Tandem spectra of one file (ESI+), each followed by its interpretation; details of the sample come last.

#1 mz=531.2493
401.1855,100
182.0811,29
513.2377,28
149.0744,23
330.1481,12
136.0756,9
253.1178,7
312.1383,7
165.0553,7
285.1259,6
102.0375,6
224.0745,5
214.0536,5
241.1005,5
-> Likely formula C23H38N4O8S ([M+H]+, ion C23H39N4O8S+). (p = 0.78). Eluted at 1.8 min.
Annotated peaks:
- 513.2377 = C23H37N4O7S+ (loss of H2O)
- 401.1855 = C17H29N4O5S+
- 330.1481 = C14H24N3O4S+
- 312.1383 = C14H22N3O3S+
- 253.1178 = C12H17N2O4+
- 224.0745 = C11H14NO2S+
- 214.0536 = C9H12NO3S+
- 182.0811 = C9H12NO3+
- 165.0553 = C9H9O3+
- 149.0744 = C5H13N2OS+
- 136.0756 = C8H10NO+
- 102.0375 = C4H8NS+

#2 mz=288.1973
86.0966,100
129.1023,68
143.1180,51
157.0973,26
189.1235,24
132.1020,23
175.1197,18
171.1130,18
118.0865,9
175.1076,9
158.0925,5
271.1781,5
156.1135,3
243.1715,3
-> By mass alone: 132.1020 C6H14NO2+, 118.0865 C5H12NO2+, 86.0966 C5H12N+. Possible markers: 86.0966 (leucine or isoleucine immonium). Eluted at 2.0 min.

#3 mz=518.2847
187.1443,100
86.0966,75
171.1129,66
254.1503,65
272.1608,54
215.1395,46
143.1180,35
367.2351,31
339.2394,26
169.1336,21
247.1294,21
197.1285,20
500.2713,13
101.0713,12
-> By mass alone: 171.1129 C8H15N2O2+, 169.1336 C9H17N2O+, 143.1180 C7H15N2O+, 101.0713 C4H9N2O+, 86.0966 C5H12N+. Possible markers: 86.0966 (leucine or isoleucine immonium). Tentative formulas, best first: C27H40N3O7+ (score 0.14, explains 94%). Eluted at 1.6 min.

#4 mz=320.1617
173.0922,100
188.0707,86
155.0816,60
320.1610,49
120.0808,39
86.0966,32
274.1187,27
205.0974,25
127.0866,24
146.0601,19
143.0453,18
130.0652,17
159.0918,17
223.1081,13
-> Best ion formula, uncertain: C16H22N3O4+. (p = 0.59). Eluted at 1.9 min.
Annotated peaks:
- 320.1610 = C16H22N3O4+ (precursor)
- 274.1187 = C14H16N3O3+ (loss of C2H6O)
- 223.1081 = C11H15N2O3+ (loss of C5H7NO)
- 205.0974 = C11H13N2O2+
- 188.0707 = C11H10NO2+
- 173.0922 = C7H13N2O3+
- 159.0918 = C10H11N2+
- 155.0816 = C7H11N2O2+
- 146.0601 = C9H8NO+
- 143.0453 = C5H7N2O3+
- 130.0652 = C9H8N+
- 127.0866 = C6H11N2O+
- 120.0808 = C8H10N+
- 86.0966 = C5H12N+
Chance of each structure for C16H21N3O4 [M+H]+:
- Pro-Gly-Phe, O=C(CNC(=O)C1CCCN1)NC(Cc1ccccc1)C(=O)O (14%)
- other (86%)

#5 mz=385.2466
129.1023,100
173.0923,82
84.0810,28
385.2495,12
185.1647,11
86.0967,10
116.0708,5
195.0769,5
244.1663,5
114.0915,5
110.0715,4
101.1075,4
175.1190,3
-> Best ion formula, uncertain: C18H33N4O5+. This scan alone may not settle the call. (p = 0.72). Eluted at 1.5 min.
Annotated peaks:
- 385.2495 = C18H33N4O5+ (precursor)
- 244.1663 = C11H22N3O3+
- 195.0769 = C9H11N2O3+
- 185.1647 = C10H21N2O+
- 173.0923 = C7H13N2O3+
- 129.1023 = C6H13N2O+
- 116.0708 = C5H10NO2+
- 114.0915 = C6H12NO+
- 110.0715 = C5H8N3+
- 86.0967 = C5H12N+
- 84.0810 = C5H10N+
Chance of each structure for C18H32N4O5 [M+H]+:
- CC(C)CC(NC(=O)C(N)C(C)C)C(=O)N1CCCC1C(=O)NCC(=O)O (17%)
- CCC(C)C(NC(=O)C(N)C(C)C)C(=O)N1CCCC1C(=O)NCC(=O)O (in silico) (5%)
- other (78%)

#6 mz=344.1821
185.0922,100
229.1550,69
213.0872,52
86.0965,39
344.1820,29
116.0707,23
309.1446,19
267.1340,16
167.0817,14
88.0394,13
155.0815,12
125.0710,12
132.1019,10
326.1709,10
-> [M+H]+ of C15H25N3O6; a weak lead is Asp-Pro-Ile, CCC(C)C(NC(=O)C1CCCN1C(=O)C(N)CC(=O)O)C(=O)O or something close to it. (p = 0.52). Eluted at 1.7 min.
Annotated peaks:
- 344.1820 = C15H26N3O6+ (precursor)
- 326.1709 = C15H24N3O5+ (loss of H2O)
- 309.1446 = C15H21N2O5+ (loss of H2O + NH3)
- 267.1340 = C13H19N2O4+ (loss of C2H7NO2)
- 229.1550 = C11H21N2O3+
- 213.0872 = C9H13N2O4+
- 185.0922 = C8H13N2O3+
- 167.0817 = C8H11N2O2+
- 155.0815 = C7H11N2O2+
- 132.1019 = C6H14NO2+
- 125.0710 = C6H9N2O+
- 116.0707 = C5H10NO2+
- 88.0394 = C3H6NO2+
- 86.0965 = C5H12N+
Chance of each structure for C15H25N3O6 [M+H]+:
- Asp-Pro-Ile, CCC(C)C(NC(=O)C1CCCN1C(=O)C(N)CC(=O)O)C(=O)O (34%)
- Asp-Pro-Leu, CC(C)CC(NC(=O)C1CCCN1C(=O)C(N)CC(=O)O)C(=O)O (16%)
- other (50%)

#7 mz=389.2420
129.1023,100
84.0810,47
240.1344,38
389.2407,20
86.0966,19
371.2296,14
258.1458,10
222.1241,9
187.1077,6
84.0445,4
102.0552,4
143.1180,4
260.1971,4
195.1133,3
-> [M+H]+ of C17H32N4O6; a weak lead is Glu-Lys-Leu, CC(C)CC(NC(=O)C(CCCCN)NC(=O)C(N)CCC(=O)O)C(=O)O or something close to it. Likely class: Polypeptides. (p = 0.50). Eluted at 1.6 min.
Annotated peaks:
- 389.2407 = C17H33N4O6+ (precursor)
- 371.2296 = C17H31N4O5+ (loss of H2O)
- 258.1458 = C11H20N3O4+
- 240.1344 = C11H18N3O3+
- 187.1077 = C8H15N2O3+
- 129.1023 = C6H13N2O+
- 86.0966 = C5H12N+
- 84.0810 = C5H10N+
- 84.0445 = C4H6NO+
Chance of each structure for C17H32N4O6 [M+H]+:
- Glu-Lys-Leu, CC(C)CC(NC(=O)C(CCCCN)NC(=O)C(N)CCC(=O)O)C(=O)O (16%)
- Glu-Lys-Ile, CCC(C)C(NC(=O)C(CCCCN)NC(=O)C(N)CCC(=O)O)C(=O)O (5%)
- other (79%)

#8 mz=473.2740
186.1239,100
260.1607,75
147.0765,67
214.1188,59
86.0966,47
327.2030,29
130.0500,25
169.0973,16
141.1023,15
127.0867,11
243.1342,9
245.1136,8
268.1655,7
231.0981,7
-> Best ion formula, uncertain: C20H37N6O7+. This ion alone may not settle the call. (p = 0.72). Eluted at 1.6 min.
Annotated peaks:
- 327.2030 = C15H27N4O4+
- 268.1655 = C13H22N3O3+
- 260.1607 = C11H22N3O4+
- 245.1136 = C10H17N2O5+
- 243.1342 = C11H19N2O4+
- 231.0981 = C9H15N2O5+
- 214.1188 = C9H16N3O3+
- 186.1239 = C8H16N3O2+
- 169.0973 = C8H13N2O2+
- 147.0765 = C5H11N2O3+
- 141.1023 = C7H13N2O+
- 130.0500 = C5H8NO3+
- 127.0867 = C6H11N2O+
- 86.0966 = C5H12N+

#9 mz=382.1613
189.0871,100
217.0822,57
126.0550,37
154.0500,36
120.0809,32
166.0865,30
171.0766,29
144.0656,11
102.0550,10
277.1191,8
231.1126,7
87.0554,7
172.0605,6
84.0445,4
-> Likely Ser-Glu-Phe, NC(CO)C(=O)NC(CCC(=O)O)C(=O)NC(Cc1ccccc1)C(=O)O or a close isomer (C17H23N3O7, [M+H]+). (p = 0.75). Eluted at 1.7 min.
Annotated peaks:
- 277.1191 = C14H17N2O4+
- 231.1126 = C13H15N2O2+
- 217.0822 = C8H13N2O5+
- 189.0871 = C7H13N2O4+
- 172.0605 = C7H10NO4+
- 171.0766 = C7H11N2O3+
- 166.0865 = C9H12NO2+
- 154.0500 = C7H8NO3+
- 144.0656 = C6H10NO3+
- 126.0550 = C6H8NO2+
- 120.0809 = C8H10N+
- 102.0550 = C4H8NO2+
- 87.0554 = C3H7N2O+
- 84.0445 = C4H6NO+
Chance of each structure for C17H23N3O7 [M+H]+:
- Ser-Glu-Phe, NC(CO)C(=O)NC(CCC(=O)O)C(=O)NC(Cc1ccccc1)C(=O)O (75%)
- other (25%)

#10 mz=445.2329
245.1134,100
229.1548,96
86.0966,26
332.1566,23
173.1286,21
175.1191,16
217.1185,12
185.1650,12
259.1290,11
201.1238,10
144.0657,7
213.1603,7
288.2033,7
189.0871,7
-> By mass alone: 173.1286 C8H17N2O2+, 144.0657 C6H10NO3+, 86.0966 C5H12N+. Possible markers: 86.0966 (leucine or isoleucine immonium). Eluted at 1.7 min.

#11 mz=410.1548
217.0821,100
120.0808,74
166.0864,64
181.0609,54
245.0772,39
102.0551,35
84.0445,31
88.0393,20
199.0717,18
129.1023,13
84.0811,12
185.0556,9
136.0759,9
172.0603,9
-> [M+H]+ of C18H23N3O8; a weak lead is Asp-Glu-Phe, NC(CC(=O)O)C(=O)NC(CCC(=O)O)C(=O)NC(Cc1ccccc1)C(=O)O or something close to it. Likely class: Polypeptides. (p = 0.63). Eluted at 1.8 min.
Annotated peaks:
- 245.0772 = C9H13N2O6+
- 217.0821 = C8H13N2O5+
- 199.0717 = C8H11N2O4+
- 185.0556 = C7H9N2O4+
- 181.0609 = C8H9N2O3+
- 172.0603 = C7H10NO4+
- 166.0864 = C9H12NO2+
- 136.0759 = C8H10NO+
- 129.1023 = C6H13N2O+
- 120.0808 = C8H10N+
- 102.0551 = C4H8NO2+
- 88.0393 = C3H6NO2+
- 84.0811 = C5H10N+
- 84.0445 = C4H6NO+
Chance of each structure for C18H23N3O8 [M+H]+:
- Asp-Glu-Phe, NC(CC(=O)O)C(=O)NC(CCC(=O)O)C(=O)NC(Cc1ccccc1)C(=O)O (63%)
- other (37%)

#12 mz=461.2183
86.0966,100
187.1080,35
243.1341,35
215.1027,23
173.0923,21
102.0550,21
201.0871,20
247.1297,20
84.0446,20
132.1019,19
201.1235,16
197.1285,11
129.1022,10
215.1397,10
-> By mass alone: 173.0923 C7H13N2O3+, 132.1019 C6H14NO2+, 129.1022 C6H13N2O+, 102.0550 C4H8NO2+, 86.0966 C5H12N+, 84.0446 C4H6NO+. Possible markers: 86.0966 (leucine or isoleucine immonium), 84.0446 (glutamate or glutamine fragment). Tentative formulas, best first: C18H33N6O6S+ (score 0.32, explains 100%). Eluted at 1.7 min.

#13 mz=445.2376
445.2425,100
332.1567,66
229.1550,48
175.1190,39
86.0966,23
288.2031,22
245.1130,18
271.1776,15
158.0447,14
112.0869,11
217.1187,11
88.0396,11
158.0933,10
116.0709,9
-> By mass alone: 116.0709 C5H10NO2+, 112.0869 C5H10N3+, 88.0396 C3H6NO2+, 86.0966 C5H12N+. Possible markers: 86.0966 (leucine or isoleucine immonium). Eluted at 1.8 min.

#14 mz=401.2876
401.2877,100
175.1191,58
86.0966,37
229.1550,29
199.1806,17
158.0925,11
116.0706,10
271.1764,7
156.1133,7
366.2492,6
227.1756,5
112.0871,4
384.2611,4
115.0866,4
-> [M+H]+ of C18H36N6O4; a weak lead is Ile-Arg-Leu, CCC(C)C(N)C(=O)NC(CCCN=C(N)N)C(=O)NC(CC(C)C)C(=O)O or something close to it. Likely class: Polypeptides. (p = 0.52). Eluted at 1.9 min.
Annotated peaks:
- 401.2877 = C18H37N6O4+ (precursor)
- 384.2611 = C18H34N5O4+ (loss of NH3)
- 366.2492 = C18H32N5O3+ (loss of H2O + NH3)
- 271.1764 = C12H23N4O3+
- 229.1550 = C11H21N2O3+
- 227.1756 = C12H23N2O2+
- 199.1806 = C11H23N2O+
- 175.1191 = C6H15N4O2+
- 158.0925 = C6H12N3O2+
- 156.1133 = C7H14N3O+
- 116.0706 = C5H10NO2+
- 115.0866 = C5H11N2O+
- 112.0871 = C5H10N3+
- 86.0966 = C5H12N+

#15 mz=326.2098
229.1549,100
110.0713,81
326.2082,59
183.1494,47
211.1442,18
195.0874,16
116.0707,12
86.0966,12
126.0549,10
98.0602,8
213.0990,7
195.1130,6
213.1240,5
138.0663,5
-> By mass alone: 126.0549 C6H8NO2+, 116.0707 C5H10NO2+, 110.0713 C5H8N3+, 98.0602 C5H8NO+, 86.0966 C5H12N+. Possible markers: 110.0713 (histidine immonium). Eluted at 1.7 min.

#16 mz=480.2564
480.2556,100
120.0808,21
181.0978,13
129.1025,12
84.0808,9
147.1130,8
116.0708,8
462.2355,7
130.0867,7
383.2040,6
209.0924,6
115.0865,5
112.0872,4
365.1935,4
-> By mass alone: 147.1130 C6H15N2O2+, 130.0867 C6H12NO2+, 129.1025 C6H13N2O+, 120.0808 C8H10N+, 116.0708 C5H10NO2+, 115.0865 C5H11N2O+, 112.0872 C5H10N3+, 84.0808 C5H10N+. Possible markers: 120.0808 (phenylalanine immonium), 84.0808 (lysine or pipecolate immonium). Eluted at 1.6 min.

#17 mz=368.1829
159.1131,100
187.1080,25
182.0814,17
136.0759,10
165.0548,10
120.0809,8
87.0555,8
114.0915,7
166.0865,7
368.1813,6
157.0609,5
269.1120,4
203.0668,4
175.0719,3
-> [M+H]+ of C17H25N3O6; a weak lead is Ser-Val-Tyr, CC(C)C(NC(=O)C(N)CO)C(=O)NC(Cc1ccc(O)cc1)C(=O)O or something close to it. (p = 0.52). Eluted at 1.6 min.
Annotated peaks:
- 368.1813 = C17H26N3O6+ (precursor)
- 187.1080 = C8H15N2O3+
- 182.0814 = C9H12NO3+
- 166.0865 = C9H12NO2+
- 165.0548 = C9H9O3+
- 159.1131 = C7H15N2O2+
- 157.0609 = C6H9N2O3+
- 136.0759 = C8H10NO+
- 120.0809 = C8H10N+
- 114.0915 = C6H12NO+
- 87.0555 = C3H7N2O+
Chance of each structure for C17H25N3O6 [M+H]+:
- Ser-Val-Tyr, CC(C)C(NC(=O)C(N)CO)C(=O)NC(Cc1ccc(O)cc1)C(=O)O (32%)
- Val-Ser-Tyr, CC(C)C(N)C(=O)NC(CO)C(=O)NC(Cc1ccc(O)cc1)C(=O)O (9%)
- other (59%)

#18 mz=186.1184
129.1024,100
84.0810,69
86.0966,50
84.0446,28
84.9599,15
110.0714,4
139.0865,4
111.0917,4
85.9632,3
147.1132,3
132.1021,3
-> Not annotated. Eluted at 1.6 min.

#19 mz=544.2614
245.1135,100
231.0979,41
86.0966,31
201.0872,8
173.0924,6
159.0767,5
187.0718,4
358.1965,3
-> Likely formula C23H37N5O10 ([M+H]+, ion C23H38N5O10+). (p = 0.74). Eluted at 1.8 min.
Annotated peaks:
- 245.1135 = C10H17N2O5+
- 231.0979 = C9H15N2O5+
- 201.0872 = C8H13N2O4+
- 187.0718 = C7H11N2O4+
- 173.0924 = C7H13N2O3+
- 159.0767 = C6H11N2O3+
- 86.0966 = C5H12N+

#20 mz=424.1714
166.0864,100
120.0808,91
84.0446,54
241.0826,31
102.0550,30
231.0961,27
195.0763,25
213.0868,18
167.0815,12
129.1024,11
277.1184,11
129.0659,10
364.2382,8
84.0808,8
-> [M+H]+ of C19H25N3O8; a weak lead is Glu-Glu-Phe, NC(CCC(=O)O)C(=O)NC(CCC(=O)O)C(=O)NC(Cc1ccccc1)C(=O)O or something close to it. Likely class: Polypeptides. (p = 0.67). Eluted at 1.8 min.
Annotated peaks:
- 277.1184 = C14H17N2O4+
- 241.0826 = C10H13N2O5+
- 213.0868 = C9H13N2O4+
- 195.0763 = C9H11N2O3+
- 167.0815 = C8H11N2O2+
- 166.0864 = C9H12NO2+
- 129.1024 = C6H13N2O+
- 129.0659 = C5H9N2O2+
- 120.0808 = C8H10N+
- 102.0550 = C4H8NO2+
- 84.0808 = C5H10N+
- 84.0446 = C4H6NO+
Chance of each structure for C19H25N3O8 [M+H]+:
- Glu-Glu-Phe, NC(CCC(=O)O)C(=O)NC(CCC(=O)O)C(=O)NC(Cc1ccccc1)C(=O)O (67%)
- other (33%)

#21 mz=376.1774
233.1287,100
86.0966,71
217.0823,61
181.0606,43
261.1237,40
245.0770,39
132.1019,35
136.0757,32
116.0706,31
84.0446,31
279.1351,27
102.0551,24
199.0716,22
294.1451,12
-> By mass alone: 136.0757 C8H10NO+, 132.1019 C6H14NO2+, 116.0706 C5H10NO2+, 102.0551 C4H8NO2+, 86.0966 C5H12N+, 84.0446 C4H6NO+. Possible markers: 136.0757 (tyrosine immonium), 86.0966 (leucine or isoleucine immonium), 84.0446 (glutamate or glutamine fragment). Eluted at 1.5 min.

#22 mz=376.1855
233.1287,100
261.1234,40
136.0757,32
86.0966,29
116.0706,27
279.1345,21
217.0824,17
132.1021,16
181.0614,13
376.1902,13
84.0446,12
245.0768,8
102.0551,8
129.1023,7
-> [M+H]+ of C19H25N3O5; a weak lead is Pro-Tyr-Pro, O=C(NC(Cc1ccc(O)cc1)C(=O)N1CCCC1C(=O)O)C1CCCN1 or something close to it. (p = 0.67). Eluted at 1.5 min.
Annotated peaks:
- 376.1902 = C19H26N3O5+ (precursor)
- 279.1345 = C14H19N2O4+ (loss of C5H7NO)
- 261.1234 = C14H17N2O3+
- 233.1287 = C13H17N2O2+
- 217.0824 = C8H13N2O5+
- 181.0614 = C8H9N2O3+
- 136.0757 = C8H10NO+
- 132.1021 = C6H14NO2+
- 129.1023 = C6H13N2O+
- 116.0706 = C5H10NO2+
- 102.0551 = C4H8NO2+
- 86.0966 = C5H12N+
- 84.0446 = C4H6NO+
Chance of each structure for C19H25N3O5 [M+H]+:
- Pro-Tyr-Pro, O=C(NC(Cc1ccc(O)cc1)C(=O)N1CCCC1C(=O)O)C1CCCN1 (67%)
- other (33%)

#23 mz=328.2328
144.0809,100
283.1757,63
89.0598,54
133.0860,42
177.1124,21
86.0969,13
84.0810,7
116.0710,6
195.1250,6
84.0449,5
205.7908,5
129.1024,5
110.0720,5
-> Best ion formula, uncertain: C14H34NO7+. Likely class: Organooxygen compounds. This scan alone may not settle the call. (p = 0.85). Eluted at 1.6 min.
Annotated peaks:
- 283.1757 = C12H27O7+ (loss of C2H7N)
- 177.1124 = C8H17O4+
- 133.0860 = C6H13O3+
- 89.0598 = C4H9O2+

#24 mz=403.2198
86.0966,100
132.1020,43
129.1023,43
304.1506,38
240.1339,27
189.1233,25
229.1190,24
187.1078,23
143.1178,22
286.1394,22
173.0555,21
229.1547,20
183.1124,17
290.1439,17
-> Likely formula C17H30N4O7 ([M+H]+, ion C17H31N4O7+). Likely class: Polypeptides. (p = 0.77). Eluted at 1.8 min.
Annotated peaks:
- 304.1506 = C12H22N3O6+ (loss of C5H9NO)
- 286.1394 = C12H20N3O5+
- 240.1339 = C11H18N3O3+
- 229.1547 = C11H21N2O3+
- 229.1190 = C10H17N2O4+
- 189.1233 = C8H17N2O3+
- 187.1078 = C8H15N2O3+
- 183.1124 = C9H15N2O2+
- 173.0555 = C6H9N2O4+
- 143.1178 = C7H15N2O+
- 132.1020 = C6H14NO2+
- 129.1023 = C6H13N2O+
- 86.0966 = C5H12N+

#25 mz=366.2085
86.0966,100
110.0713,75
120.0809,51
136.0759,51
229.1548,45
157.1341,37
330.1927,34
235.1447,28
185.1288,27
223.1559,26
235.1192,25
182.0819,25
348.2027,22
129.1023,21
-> By mass alone: 157.1341 C8H17N2O+, 136.0759 C8H10NO+, 129.1023 C6H13N2O+, 120.0809 C8H10N+, 110.0713 C5H8N3+, 86.0966 C5H12N+. Possible markers: 136.0759 (tyrosine immonium), 120.0809 (phenylalanine immonium), 110.0713 (histidine immonium). Eluted at 1.9 min.

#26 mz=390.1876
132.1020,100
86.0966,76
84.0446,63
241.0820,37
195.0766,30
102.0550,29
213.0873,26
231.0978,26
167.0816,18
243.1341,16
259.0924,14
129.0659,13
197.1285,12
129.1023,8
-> [M+H]+ of C16H27N3O8; a weak lead is Glu-Glu-Leu, CC(C)CC(NC(=O)C(CCC(=O)O)NC(=O)C(N)CCC(=O)O)C(=O)O or something close to it. Likely class: Polypeptides. (p = 0.52). Eluted at 1.5 min.
Annotated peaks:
- 259.0924 = C10H15N2O6+
- 243.1341 = C11H19N2O4+
- 241.0820 = C10H13N2O5+
- 231.0978 = C9H15N2O5+
- 213.0873 = C9H13N2O4+
- 197.1285 = C10H17N2O2+
- 195.0766 = C9H11N2O3+
- 167.0816 = C8H11N2O2+
- 132.1020 = C6H14NO2+
- 129.1023 = C6H13N2O+
- 129.0659 = C5H9N2O2+
- 102.0550 = C4H8NO2+
- 86.0966 = C5H12N+
- 84.0446 = C4H6NO+
Chance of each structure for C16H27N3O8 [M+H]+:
- Glu-Glu-Leu, CC(C)CC(NC(=O)C(CCC(=O)O)NC(=O)C(N)CCC(=O)O)C(=O)O (34%)
- Glu-Glu-Ile, CCC(C)C(NC(=O)C(CCC(=O)O)NC(=O)C(N)CCC(=O)O)C(=O)O (10%)
- other (56%)

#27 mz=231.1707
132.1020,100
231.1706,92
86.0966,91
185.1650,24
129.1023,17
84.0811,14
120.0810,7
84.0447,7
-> Likely formula C11H22N2O3 ([M+H]+, ion C11H23N2O3+). Likely class: Carboxylic acids and derivatives. (p = 0.99). Eluted at 1.5 min.
Annotated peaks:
- 231.1706 = C11H23N2O3+ (precursor)
- 185.1650 = C10H21N2O+ (loss of CH2O2)
- 132.1020 = C6H14NO2+ (loss of C5H9NO)
- 129.1023 = C6H13N2O+
- 120.0810 = C8H10N+
- 86.0966 = C5H12N+
- 84.0811 = C5H10N+
- 84.0447 = C4H6NO+
Chance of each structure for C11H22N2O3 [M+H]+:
- Valylleucine, CC(C)CC(NC(=O)C(N)C(C)C)C(=O)O (25%)
- ValylIsoleucine, CCC(C)C(NC(=O)C(N)C(C)C)C(=O)O (11%)
- Leucylvaline, CC(C)CC(N)C(=O)NC(C(=O)O)C(C)C (4%)
- other (60%)

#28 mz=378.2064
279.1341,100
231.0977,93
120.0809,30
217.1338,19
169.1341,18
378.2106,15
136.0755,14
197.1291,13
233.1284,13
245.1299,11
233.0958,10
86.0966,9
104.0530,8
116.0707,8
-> By mass alone: 169.1341 C9H17N2O+, 136.0755 C8H10NO+, 120.0809 C8H10N+, 116.0707 C5H10NO2+, 86.0966 C5H12N+. Possible markers: 120.0809 (phenylalanine immonium). Tentative formulas, best first: C16H32N3O5S+ (score 0.13, explains 80%). Eluted at 1.8 min.

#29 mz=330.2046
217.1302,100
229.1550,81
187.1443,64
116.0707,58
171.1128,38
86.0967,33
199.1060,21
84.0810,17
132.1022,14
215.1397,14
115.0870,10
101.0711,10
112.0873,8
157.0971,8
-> By mass alone: 132.1022 C6H14NO2+, 116.0707 C5H10NO2+, 115.0870 C5H11N2O+, 112.0873 C5H10N3+, 101.0711 C4H9N2O+, 86.0967 C5H12N+, 84.0810 C5H10N+. Possible markers: 86.0967 (leucine or isoleucine immonium), 84.0810 (lysine or pipecolate immonium). Eluted at 1.7 min.

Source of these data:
Species: Bacillus subtilis
Mass spectrometer: Q Exactive
Project: Bacillus-Fungus interaction IV
